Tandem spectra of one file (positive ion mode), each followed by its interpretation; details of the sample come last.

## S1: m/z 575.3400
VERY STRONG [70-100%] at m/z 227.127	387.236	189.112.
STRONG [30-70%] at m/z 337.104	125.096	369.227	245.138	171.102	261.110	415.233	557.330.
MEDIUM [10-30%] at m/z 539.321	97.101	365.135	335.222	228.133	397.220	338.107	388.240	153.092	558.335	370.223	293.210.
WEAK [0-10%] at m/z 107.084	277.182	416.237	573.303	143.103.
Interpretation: Tentative composition C29H51O11+. Eluted at 343 s.
Annotated peaks: m/z 557.330 C29H49O10+ loss of H2O; m/z 539.321 C29H47O9+ loss of 2 H2O; m/z 415.233 C21H35O8+ loss of C8H16O3; m/z 397.220 C21H33O7+ loss of C8H18O4; m/z 387.236 C20H35O7+ loss of C9H16O4; m/z 369.227 C20H33O6+; m/z 335.222 C20H31O4+; m/z 293.210 C18H29O3+; m/z 277.182 C17H25O3+; m/z 261.110 C15H17O4+; m/z 245.138 C12H21O5+; m/z 227.127 C12H19O4+; m/z 189.112 C9H17O4+; m/z 171.102 C9H15O3+; m/z 153.092 C9H13O2+; m/z 125.096 C8H13O+; m/z 97.101 C7H13+

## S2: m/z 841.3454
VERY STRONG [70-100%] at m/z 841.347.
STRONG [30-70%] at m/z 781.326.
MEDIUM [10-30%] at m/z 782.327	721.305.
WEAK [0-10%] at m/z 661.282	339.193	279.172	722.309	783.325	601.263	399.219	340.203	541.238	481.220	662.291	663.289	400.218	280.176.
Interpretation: Mass differences fit C2H4O2 to 781.326, C6H12O6 to 661.282. Eluted at 343 s.

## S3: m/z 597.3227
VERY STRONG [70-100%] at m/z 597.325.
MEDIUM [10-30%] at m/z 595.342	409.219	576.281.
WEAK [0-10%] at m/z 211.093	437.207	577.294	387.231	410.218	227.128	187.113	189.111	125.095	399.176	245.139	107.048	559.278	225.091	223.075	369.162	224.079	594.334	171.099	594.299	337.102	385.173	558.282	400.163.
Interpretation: The ion is C29H50NaO11+. Likely class: Glycerolipids. A better scan would help confirm this. Estimated probability 0.95. Eluted at 345 s.
Annotated peaks: m/z 597.325 C29H50NaO11+ precursor; m/z 437.207 C19H33O11+ loss of C10H17Na; m/z 385.173 C15H29O11+; m/z 211.093 C9H16NaO4+; m/z 189.111 C9H17O4+; m/z 187.113 C13H15O+; m/z 171.099 C7H16NaO3+

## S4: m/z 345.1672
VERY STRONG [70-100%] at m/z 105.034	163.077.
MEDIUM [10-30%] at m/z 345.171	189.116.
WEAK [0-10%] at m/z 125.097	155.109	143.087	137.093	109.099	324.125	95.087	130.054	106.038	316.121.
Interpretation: Tentative composition C20H25O5+. The call may need more than this one scan. Estimated probability 0.61. Eluted at 348 s.
Annotated peaks: m/z 345.171 C20H25O5+ precursor; m/z 163.077 C10H11O2+ loss of C10H14O3; m/z 155.109 C9H15O2+ loss of C11H10O3; m/z 143.087 C11H11+; m/z 125.097 C8H13O+; m/z 109.099 C8H13+; m/z 105.034 C7H5O+; m/z 95.087 C7H11+

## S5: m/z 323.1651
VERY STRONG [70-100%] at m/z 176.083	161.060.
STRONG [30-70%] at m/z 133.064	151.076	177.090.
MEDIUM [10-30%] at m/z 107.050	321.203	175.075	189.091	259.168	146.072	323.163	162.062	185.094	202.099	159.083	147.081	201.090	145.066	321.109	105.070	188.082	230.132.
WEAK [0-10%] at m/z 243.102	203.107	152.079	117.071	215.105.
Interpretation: The ion is C21H23O3+. A better scan would help confirm this. Estimated probability 0.90. Eluted at 353 s.
Annotated peaks: m/z 323.163 C21H23O3+ precursor; m/z 243.102 C15H15O3+ loss of C6H8; m/z 215.105 C14H15O2+ loss of C7H8O; m/z 203.107 C13H15O2+ loss of C8H8O; m/z 201.090 C13H13O2+ loss of C8H10O; m/z 189.091 C12H13O2+ loss of C9H10O; m/z 185.094 C13H13O+ loss of C8H10O2; m/z 177.090 C11H13O2+ loss of C10H10O; m/z 175.075 C11H11O2+ loss of C10H12O; m/z 161.060 C10H9O2+ loss of C11H14O; m/z 151.076 C9H11O2+ loss of C12H12O; m/z 147.081 C10H11O+ loss of C11H12O2; m/z 145.066 C10H9O+ loss of C11H14O2; m/z 133.064 C9H9O+ loss of C12H14O2; m/z 117.071 C9H9+; m/z 107.050 C7H7O+; m/z 105.070 C8H9+

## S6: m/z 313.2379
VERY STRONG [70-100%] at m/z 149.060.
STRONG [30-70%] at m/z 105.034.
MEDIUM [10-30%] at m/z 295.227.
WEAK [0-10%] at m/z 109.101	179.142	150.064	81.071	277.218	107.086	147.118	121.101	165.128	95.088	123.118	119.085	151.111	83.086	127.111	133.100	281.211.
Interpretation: The ion is C18H33O4+. A better scan would help confirm this. Estimated probability 0.96. Eluted at 354 s.
Annotated peaks: m/z 295.227 C18H31O3+ loss of H2O; m/z 277.218 C18H29O2+ loss of 2 H2O; m/z 179.142 C12H19O+ loss of C6H14O3; m/z 165.128 C11H17O+ loss of C7H16O3; m/z 151.111 C10H15O+ loss of C8H18O3; m/z 149.060 C9H9O2+ loss of C9H24O2; m/z 147.118 C11H15+ loss of C7H18O4; m/z 123.118 C9H15+ loss of C9H18O4; m/z 121.101 C9H13+ loss of C9H20O4; m/z 119.085 C9H11+ loss of C9H22O4; m/z 109.101 C8H13+; m/z 107.086 C8H11+; m/z 105.034 C7H5O+; m/z 95.088 C7H11+; m/z 81.071 C6H9+

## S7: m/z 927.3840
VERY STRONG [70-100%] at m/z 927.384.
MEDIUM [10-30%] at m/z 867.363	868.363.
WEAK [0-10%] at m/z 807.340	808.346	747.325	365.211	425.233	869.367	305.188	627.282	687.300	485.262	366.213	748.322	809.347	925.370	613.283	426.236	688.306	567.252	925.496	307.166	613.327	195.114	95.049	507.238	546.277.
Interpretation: Mass differences fit C2H4O2 to 867.363, C6H12O6 to 747.325. Eluted at 355 s.

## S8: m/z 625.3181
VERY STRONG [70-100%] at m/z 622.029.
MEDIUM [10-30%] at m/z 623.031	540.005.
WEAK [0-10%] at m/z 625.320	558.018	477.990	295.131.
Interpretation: Tentative composition C30H50NaO12+. A better scan would help confirm this. Some main peaks are unassigned, so the spectrum may be mixed. Eluted at 355 s.

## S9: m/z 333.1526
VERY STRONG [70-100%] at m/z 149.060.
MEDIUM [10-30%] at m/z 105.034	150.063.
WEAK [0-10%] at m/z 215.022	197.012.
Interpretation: Tentatively Diethylene glycol dibenzoate, O=C(OCCOCCOC(=O)c1ccccc1)c1ccccc1 (C18H18O5, [M+NH4]+). The selected precursor is its M+1 isotope peak. Estimated probability 0.66. Eluted at 360 s.

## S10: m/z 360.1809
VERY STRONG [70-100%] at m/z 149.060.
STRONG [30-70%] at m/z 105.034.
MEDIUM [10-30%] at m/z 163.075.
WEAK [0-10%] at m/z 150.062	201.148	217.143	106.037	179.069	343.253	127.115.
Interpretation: The ion is C20H26NO5+. A better scan would help confirm this. Estimated probability 0.92. Eluted at 361 s.
Annotated peaks: m/z 217.143 C11H21O4+ loss of C9H5NO; m/z 201.148 C11H21O3+ loss of C9H5NO2; m/z 179.069 C10H11O3+ loss of C10H15NO2; m/z 163.075 C10H11O2+ loss of C10H15NO3; m/z 149.060 C9H9O2+; m/z 105.034 C7H5O+

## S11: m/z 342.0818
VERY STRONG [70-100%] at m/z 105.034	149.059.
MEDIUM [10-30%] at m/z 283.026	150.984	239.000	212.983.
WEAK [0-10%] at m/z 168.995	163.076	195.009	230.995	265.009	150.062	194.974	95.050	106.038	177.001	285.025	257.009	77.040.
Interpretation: Probably not a sample metabolite as such: calcium adduct ion, CaC17H19N2OCl+. Estimated probability 0.55. Eluted at 361 s.

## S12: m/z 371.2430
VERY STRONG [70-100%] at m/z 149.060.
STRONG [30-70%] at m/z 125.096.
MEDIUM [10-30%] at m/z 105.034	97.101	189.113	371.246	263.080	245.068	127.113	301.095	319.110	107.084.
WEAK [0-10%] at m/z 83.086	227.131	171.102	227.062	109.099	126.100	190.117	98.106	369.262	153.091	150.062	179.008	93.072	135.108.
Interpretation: Tentative composition C20H35O6+. This ion alone may not settle the call. Estimated probability 0.66. Eluted at 369 s.
Annotated peaks: m/z 371.246 C20H35O6+ precursor; m/z 227.131 C12H19O4+ loss of C8H16O2; m/z 189.113 C9H17O4+ loss of C11H18O2; m/z 171.102 C9H15O3+; m/z 153.091 C9H13O2+; m/z 149.060 C9H9O2+; m/z 127.113 C8H15O+; m/z 125.096 C8H13O+; m/z 107.084 C8H11+; m/z 105.034 C7H5O+; m/z 97.101 C7H13+; m/z 83.086 C6H11+

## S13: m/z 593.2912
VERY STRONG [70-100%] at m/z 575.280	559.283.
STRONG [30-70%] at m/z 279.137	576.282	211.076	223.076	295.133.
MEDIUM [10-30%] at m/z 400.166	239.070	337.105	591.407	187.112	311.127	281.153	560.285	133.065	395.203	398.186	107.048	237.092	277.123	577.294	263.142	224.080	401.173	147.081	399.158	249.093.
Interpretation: Mass differences fit H2O to 575.280. Formula candidates: C38H41O6+ (91% of fragment height). If C38H41O6+: fragments: 575.280 C38H39O5+, 401.173 C26H25O4+, 399.158 C26H23O4+, 395.203 C28H27O2+, 337.105 C20H17O5+, 311.127 C19H19O4+, 295.133 C19H19O3+, 281.153 C19H21O2+, 279.137 C19H19O2+, 277.123 C19H17O2+, 263.142 C19H19O+, 249.093 C17H13O2+, 239.070 C15H11O3+, 237.092 C16H13O2+, 223.076 C15H11O2+, 211.076 C14H11O2+, 187.112 C13H15O+, 147.081 C10H11O+, 133.065 C9H9O+, 107.048 C7H7O+. Eluted at 376 s.

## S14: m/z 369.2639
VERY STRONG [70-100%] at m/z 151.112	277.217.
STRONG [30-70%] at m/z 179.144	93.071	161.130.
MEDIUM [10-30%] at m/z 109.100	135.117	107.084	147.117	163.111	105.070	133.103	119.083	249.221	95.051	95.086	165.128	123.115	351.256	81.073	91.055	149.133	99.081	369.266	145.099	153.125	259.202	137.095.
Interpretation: Likely the lipid MG 18:3;O (C21H36O5, [M+H]+). Estimated probability 0.70. Eluted at 381 s.
Annotated peaks: m/z 369.266 C21H37O5+ precursor; m/z 351.256 C21H35O4+ loss of H2O; m/z 277.217 C18H29O2+ loss of C3H8O3; m/z 249.221 C17H29O+ loss of C4H8O4; m/z 179.144 C12H19O+ loss of C9H18O4; m/z 165.128 C11H17O+; m/z 163.111 C11H15O+; m/z 151.112 C10H15O+; m/z 149.133 C11H17+; m/z 147.117 C11H15+; m/z 137.095 C9H13O+; m/z 135.117 C10H15+; m/z 133.103 C10H13+; m/z 123.115 C9H15+; m/z 109.100 C8H13+; m/z 107.084 C8H11+; m/z 105.070 C8H9+; m/z 99.081 C6H11O+; m/z 95.086 C7H11+; m/z 95.051 C6H7O+; m/z 93.071 C7H9+; m/z 91.055 C7H7+

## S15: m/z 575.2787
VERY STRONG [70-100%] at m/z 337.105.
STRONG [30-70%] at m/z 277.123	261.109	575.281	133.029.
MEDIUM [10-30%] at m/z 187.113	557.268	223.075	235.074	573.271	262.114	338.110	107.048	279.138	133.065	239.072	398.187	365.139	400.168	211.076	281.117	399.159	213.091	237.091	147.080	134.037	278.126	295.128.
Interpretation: Tentative composition C38H39O5+. A better scan would help confirm this. Estimated probability 0.79. Eluted at 381 s.
Annotated peaks: m/z 575.281 C38H39O5+ precursor; m/z 557.268 C38H37O4+ loss of H2O; m/z 399.159 C26H23O4+ loss of C12H16O; m/z 365.139 C22H21O5+; m/z 337.105 C20H17O5+; m/z 281.117 C18H17O3+; m/z 279.138 C19H19O2+; m/z 277.123 C19H17O2+; m/z 239.072 C15H11O3+; m/z 237.091 C16H13O2+; m/z 235.074 C16H11O2+; m/z 223.075 C15H11O2+; m/z 213.091 C14H13O2+; m/z 211.076 C14H11O2+; m/z 187.113 C13H15O+; m/z 147.080 C10H11O+; m/z 133.065 C9H9O+; m/z 133.029 C8H5O2+; m/z 107.048 C7H7O+

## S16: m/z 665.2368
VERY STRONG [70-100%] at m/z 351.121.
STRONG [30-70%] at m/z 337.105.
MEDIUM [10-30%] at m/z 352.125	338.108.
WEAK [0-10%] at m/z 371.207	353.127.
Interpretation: Formula candidates: C39H37O10+ (84% of fragment height). Eluted at 382 s.

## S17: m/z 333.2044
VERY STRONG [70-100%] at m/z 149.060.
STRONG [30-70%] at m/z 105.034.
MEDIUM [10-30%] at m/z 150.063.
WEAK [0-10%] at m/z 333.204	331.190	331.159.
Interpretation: Tentative composition C20H29O4+. Possibly formed in the source. Estimated probability 0.53. Eluted at 383 s.
Annotated peaks: m/z 333.204 C20H29O4+ precursor; m/z 149.060 C9H9O2+ loss of C11H20O2; m/z 105.034 C7H5O+

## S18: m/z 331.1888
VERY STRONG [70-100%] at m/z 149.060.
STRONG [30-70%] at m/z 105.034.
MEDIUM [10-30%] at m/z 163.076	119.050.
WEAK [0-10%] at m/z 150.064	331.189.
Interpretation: Tentatively 2-(2-heptoxyethoxy)ethyl benzoate, CCCCCCCOCCOCCOC(=O)c1ccccc1 (C18H28O4, [M+Na]+). Estimated probability 0.58. Eluted at 384 s.
Ranked candidates for C18H28O4 [M+Na]+: 58% 2-(2-heptoxyethoxy)ethyl benzoate, CCCCCCCOCCOCCOC(=O)c1ccccc1; 42% not listed
Annotated peaks: m/z 331.189 C18H28NaO4+ precursor; m/z 163.076 C10H11O2+ loss of C8H17NaO2; m/z 149.060 C9H9O2+ loss of C9H19NaO2; m/z 119.050 C8H7O+; m/z 105.034 C7H5O+

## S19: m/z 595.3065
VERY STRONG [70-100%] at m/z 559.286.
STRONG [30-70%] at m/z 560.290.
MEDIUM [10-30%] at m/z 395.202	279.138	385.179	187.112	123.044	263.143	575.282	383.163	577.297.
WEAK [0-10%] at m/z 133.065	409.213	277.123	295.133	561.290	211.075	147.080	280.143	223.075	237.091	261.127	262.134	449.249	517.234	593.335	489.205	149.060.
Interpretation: Tentative composition C38H43O6+. A better scan would help confirm this. Estimated probability 0.75. Eluted at 389 s.
Annotated peaks: m/z 577.297 C38H41O5+ loss of H2O; m/z 559.286 C38H39O4+ loss of 2 H2O; m/z 517.234 C35H33O4+ loss of C3H10O2; m/z 449.249 C32H33O2+ loss of C6H10O4; m/z 409.213 C29H29O2+ loss of C9H14O4; m/z 395.202 C28H27O2+; m/z 385.179 C26H25O3+; m/z 383.163 C26H23O3+; m/z 295.133 C19H19O3+; m/z 279.138 C19H19O2+; m/z 277.123 C19H17O2+; m/z 263.143 C19H19O+; m/z 261.127 C19H17O+; m/z 237.091 C16H13O2+; m/z 223.075 C15H11O2+; m/z 211.075 C14H11O2+; m/z 187.112 C13H15O+; m/z 149.060 C9H9O2+; m/z 147.080 C10H11O+; m/z 133.065 C9H9O+; m/z 123.044 C7H7O2+

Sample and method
Sample origin: Homo sapiens
MS platform: maXis
Preparation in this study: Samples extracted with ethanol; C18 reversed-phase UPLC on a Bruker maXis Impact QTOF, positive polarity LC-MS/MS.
Clinical group: healthy late preterm infant
Method: C18 RP-UPLC maXis Impact positive mode
Material: skin swab
Keywords: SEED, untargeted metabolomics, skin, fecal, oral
